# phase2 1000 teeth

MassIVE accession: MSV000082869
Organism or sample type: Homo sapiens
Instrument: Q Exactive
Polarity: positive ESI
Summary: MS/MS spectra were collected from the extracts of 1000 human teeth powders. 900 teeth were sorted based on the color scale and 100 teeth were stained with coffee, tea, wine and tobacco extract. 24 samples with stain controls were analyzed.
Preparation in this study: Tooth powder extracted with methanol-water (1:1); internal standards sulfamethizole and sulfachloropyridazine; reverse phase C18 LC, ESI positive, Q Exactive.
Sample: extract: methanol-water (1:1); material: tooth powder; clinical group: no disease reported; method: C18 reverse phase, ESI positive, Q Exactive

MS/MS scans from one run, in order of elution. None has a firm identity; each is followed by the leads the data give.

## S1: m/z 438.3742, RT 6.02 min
{"ms2": {"85.1004": 2,"89.0589": 100,"107.0692": 3,"133.0846": 76,"151.0951": [7, "C6H15O4+"],"177.1104": 11,"195.1210": [5, "C8H19O5+"],"239.1467": [79, "C10H23O6+"],"421.3496": 2}}
Which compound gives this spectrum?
Likely formula C23H48O6 ([M+NH4]+, ion C23H52NO6+). Class: Organooxygen compounds.
Candidates for C23H48O6 [M+NH4]+, with the chance of each: 2-[2-[2-[2-(2-tridecoxyethoxy)ethoxy]ethoxy]ethoxy]ethanol, CCCCCCCCCCCCCOCCOCCOCCOCCOCCO, p=0.20; CCCCCCCCCCCC(C)OCCOCCOCCOCCOCCO (in silico), p=0.11; other, p=0.69

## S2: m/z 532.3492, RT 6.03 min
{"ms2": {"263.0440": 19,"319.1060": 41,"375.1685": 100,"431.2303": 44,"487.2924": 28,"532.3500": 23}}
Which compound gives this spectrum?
Ion formula probably C24H54NO9S+. This scan alone may not settle the call.

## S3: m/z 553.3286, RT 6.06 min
{"ms2": {"89.0587": [4, "C4H9O2+"],"133.0850": [2, "C6H13O3+"],"152.1213": 2,"211.1274": 2,"251.1226": [19, "C12H20NaO4+"],"269.1330": [9, "C12H22NaO5+"],"283.2070": 2,"325.1955": [25, "C16H30NaO5+"],"365.1905": [15, "C18H30NaO6+"],"383.1994": [3, "C18H32NaO7+"],"421.2493": 4,"439.2635": 17,"512.2852": 3,"553.3294": [100, "C28H50NaO9+ precursor"]}}
Which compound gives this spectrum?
Ion formula probably C28H50NaO9+.
Candidates for C28H50O9 [M+Na]+, with the chance of each: CCCCOC(=O)CCCCCOC(=O)CCCCCOC(=O)CCCCCOC(=O)CCCCCO, p=0.05; CCCCCCC=CCC(CC(=O)OC(CCCCCCC)CC(=O)O)OC1OC(C)C(O)C(O)C1O, p=0.05; CCCCC=CCCCC(CC(=O)OC(CCCCCCC)CC(=O)O)OC1OC(C)C(O)C(O)C1O, p=0.04; other, p=0.86

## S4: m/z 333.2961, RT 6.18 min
{"ms2": {"80.9474": 23,"83.0850": [4, "C6H11+"],"85.1005": [100, "C6H13+"],"89.0586": 5,"95.0850": [6, "C7H11+"],"117.0899": [27, "C6H13O2+"],"141.1620": [6, "C10H21+"]}}
Which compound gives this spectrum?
Tentatively 2-[2-(2-tridecoxyethoxy)ethoxy]ethanol, CCCCCCCCCCCCCOCCOCCOCCO or a related isomer (C19H40O4, [M+H]+).
Candidates for C19H40O4 [M+H]+, with the chance of each: 1-[1-(1-decoxypropan-2-yloxy)propan-2-yloxy]propan-2-ol, CCCCCCCCCCOCC(C)OCC(C)OCC(C)O, p=0.26; 2-[2-(2-tridecoxyethoxy)ethoxy]ethanol, CCCCCCCCCCCCCOCCOCCOCCO, p=0.11; CC(CO)OCC(C)OCC(C)OC(C)(C)C(C)CC(C)(C)C, p=0.03; other, p=0.60

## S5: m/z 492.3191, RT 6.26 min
{"ms2": {"251.0443": [51, "C12H12O4P+"],"281.2447": 11,"307.1060": [62, "C16H20O4P+"],"363.1687": [100, "C20H28O4P+"],"419.2306": [41, "C24H36O4P+"],"475.2922": [12, "C28H44O4P+"]}}
Which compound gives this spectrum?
Tentatively bis(2,4-ditert-butylphenyl) hydrogen phosphate, CC(C)(C)c1ccc(OP(=O)(O)Oc2ccc(C(C)(C)C)cc2C(C)(C)C)c(C(C)(C)C)c1 (C28H43O4P, [M+NH4]+).
Candidates for C28H43O4P [M+NH4]+, with the chance of each: bis(2,4-ditert-butylphenyl) hydrogen phosphate, CC(C)(C)c1ccc(OP(=O)(O)Oc2ccc(C(C)(C)C)cc2C(C)(C)C)c(C(C)(C)C)c1, p=0.63; bis(2,6-ditert-butylphenyl) hydrogen phosphate, CC(C)(C)c1cccc(C(C)(C)C)c1OP(=O)(O)Oc1c(C(C)(C)C)cccc1C(C)(C)C, p=0.04; bis(3,5-ditert-butylphenyl) hydrogen phosphate, CC(C)(C)c1cc(OP(=O)(O)Oc2cc(C(C)(C)C)cc(C(C)(C)C)c2)cc(C(C)(C)C)c1, p=0.03; other, p=0.30

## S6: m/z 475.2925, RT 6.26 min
{"ms2": {"251.0443": [76, "C12H12O4P+"],"307.1060": [67, "C16H20O4P+"],"363.1687": [100, "C20H28O4P+"],"419.2307": [16, "C24H36O4P+"]}}
What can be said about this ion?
Tentatively bis(2,4-ditert-butylphenyl) hydrogen phosphate, CC(C)(C)c1ccc(OP(=O)(O)Oc2ccc(C(C)(C)C)cc2C(C)(C)C)c(C(C)(C)C)c1 (C28H43O4P, [M+H]+).
Candidates for C28H43O4P [M+H]+, with the chance of each: bis(2,4-ditert-butylphenyl) hydrogen phosphate, CC(C)(C)c1ccc(OP(=O)(O)Oc2ccc(C(C)(C)C)cc2C(C)(C)C)c(C(C)(C)C)c1, p=0.51; other, p=0.49

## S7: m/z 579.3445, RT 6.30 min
{"ms2": {"119.0844": [2, "C9H11+"],"137.0561": [3, "C6H10NaO2+"],"237.1437": [4, "C12H22NaO3+"],"251.1231": [27, "C12H20NaO4+"],"269.1352": 1,"351.2111": [38, "C18H32NaO5+"],"365.1903": [26, "C18H30NaO6+"],"447.2675": 1,"465.2779": [19, "C24H42NaO7+"],"579.3452": [100, "C30H52NaO9+ precursor"]}}
Identity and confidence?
Likely formula C30H52O9 ([M+Na]+, ion C30H52NaO9+).

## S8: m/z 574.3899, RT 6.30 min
{"ms2": {"88.0749": [16, "C4H10NO+"],"97.0639": [26, "C6H9O+"],"115.0743": [100, "C6H11O2+"],"137.1311": 2,"179.1414": 4,"229.1414": 3}}
Which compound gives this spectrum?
Ion formula probably C30H56NO9+.

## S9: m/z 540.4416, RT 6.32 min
{"ms2": {"89.0589": 100,"107.0690": 2,"133.0846": 87,"177.1105": 25,"239.1464": [5, "C10H23O6+"],"256.2609": [7, "C16H34NO+"],"283.1716": [6, "C12H27O7+"],"284.2922": 3,"311.2912": 7,"327.1982": [56, "C14H31O8+"]}}
What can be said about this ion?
Tentatively CCCCCCCCCCCCCCOCCOCCOCCOCCOCCOCCOCCO or a related isomer (C28H58O8, [M+NH4]+).
Candidates for C28H58O8 [M+NH4]+, with the chance of each: CCCCCCCCCCCCCCOCCOCCOCCOCCOCCOCCOCCO, p=0.60; other, p=0.40

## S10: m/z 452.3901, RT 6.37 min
{"ms2": {"89.0589": 100,"101.0590": [5, "C5H9O2+"],"107.0696": 3,"133.0846": 78,"151.0955": [9, "C6H15O4+"],"177.1101": 12,"195.1213": [6, "C8H19O5+"],"239.1467": [88, "C10H23O6+"]}}
Identity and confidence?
Likely CCCCCCCCCCCCCCOCCOCCOCCOCCOCCO or a close isomer (C24H50O6, [M+NH4]+). Class: Organooxygen compounds.
Candidates for C24H50O6 [M+NH4]+, with the chance of each: CCCCCCCCCCCCCCOCCOCCOCCOCCOCCO, p=0.74; other, p=0.26

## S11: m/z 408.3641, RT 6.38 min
{"ms2": {"75.0439": [7, "C3H7O2+"],"89.0589": 84,"107.0692": [8, "C4H11O3+"],"133.0846": 50,"149.0801": 3,"151.0953": [8, "C6H15O4+"],"167.0897": [15, "C6H15O5+"],"177.1105": 9,"195.1208": [100, "C8H19O5+"]}}
What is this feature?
Tentatively 2-[2-[2-(2-tetradecoxyethoxy)ethoxy]ethoxy]ethanol, CCCCCCCCCCCCCCOCCOCCOCCOCCO or a related isomer (C22H46O5, [M+NH4]+).
Candidates for C22H46O5 [M+NH4]+, with the chance of each: 2-[2-[2-(2-tetradecoxyethoxy)ethoxy]ethoxy]ethanol, CCCCCCCCCCCCCCOCCOCCOCCOCCO, p=0.63; other, p=0.37

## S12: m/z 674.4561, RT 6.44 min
{"ms2": {"83.0484": [9, "C5H7O+"],"101.0588": [5, "C5H9O2+"],"107.0481": [11, "C7H7O+ hydroxybenzyl"],"149.0584": [10, "C9H9O2+"],"161.0795": [5, "C7H13O4+"],"163.1102": [24, "C11H15O+"],"205.1204": 2,"219.1724": [14, "C15H23O+"],"267.1200": [100, "C14H19O5+"],"323.1820": [97, "C18H27O5+"],"379.2450": [5, "C22H35O5+"],"415.1712": 44,"433.1813": [22, "C23H29O8+"],"471.2333": 31,"489.2439": [16, "C27H37O8+"],"527.2953": 38,"545.3044": [5, "C31H45O8+"],"583.3586": 4,"639.4191": 2}}
Best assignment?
Likely CC(C)(C)c1cc(CCC(=O)OCC(CO)(CO)COC(=O)CCc2cc(C(C)(C)C)c(O)c(C(C)(C)C)c2)cc(C(C)(C)C)c1O (C39H60O8, [M+NH4]+).
Candidates for C39H60O8 [M+NH4]+, with the chance of each: CC(C)(C)c1cc(CCC(=O)OCC(CO)(CO)COC(=O)CCc2cc(C(C)(C)C)c(O)c(C(C)(C)C)c2)cc(C(C)(C)C)c1O, p=0.77; other, p=0.23

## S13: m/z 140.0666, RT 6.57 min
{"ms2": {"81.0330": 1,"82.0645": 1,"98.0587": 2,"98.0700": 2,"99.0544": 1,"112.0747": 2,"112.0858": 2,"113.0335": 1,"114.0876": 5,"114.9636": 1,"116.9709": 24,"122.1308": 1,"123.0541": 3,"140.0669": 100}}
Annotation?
Likely inorganic or metal-containing ion. This scan alone may not settle the call.

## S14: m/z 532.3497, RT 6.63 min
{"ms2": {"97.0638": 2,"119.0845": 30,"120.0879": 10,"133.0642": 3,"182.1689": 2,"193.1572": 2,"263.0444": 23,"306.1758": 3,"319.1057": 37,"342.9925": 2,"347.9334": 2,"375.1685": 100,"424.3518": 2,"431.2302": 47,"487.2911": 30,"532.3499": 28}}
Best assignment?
Ion formula probably C31H48NO6+. What was isolated is the M+2 isotope of that ion.

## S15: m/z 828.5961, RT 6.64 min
{"ms2": {"81.0693": 2,"83.0850": 2,"87.0434": 2,"89.0589": [21, "C4H9O2+"],"95.0847": 3,"133.0846": [15, "C6H13O3+"],"309.2755": [100, "C20H37O2+"],"353.3018": 3}}
Annotation?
Tentatively CCCCCCCCC=CCCCCCCCC(=O)OCCOCCOCCOCCOCCOCCOCCOCCOCCOCCOCCOCCO or a related isomer (C42H82O14, [M+NH4]+).
Candidates for C42H82O14 [M+NH4]+, with the chance of each: CCCCCCCCC=CCCCCCCCC(=O)OCCOCCOCCOCCOCCOCCOCCOCCOCCOCCOCCOCCO, p=0.68; other, p=0.32

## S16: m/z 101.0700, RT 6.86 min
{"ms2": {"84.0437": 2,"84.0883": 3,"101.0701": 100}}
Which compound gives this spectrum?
Likely formula C4H8N2O ([M+H]+, ion C4H9N2O+).
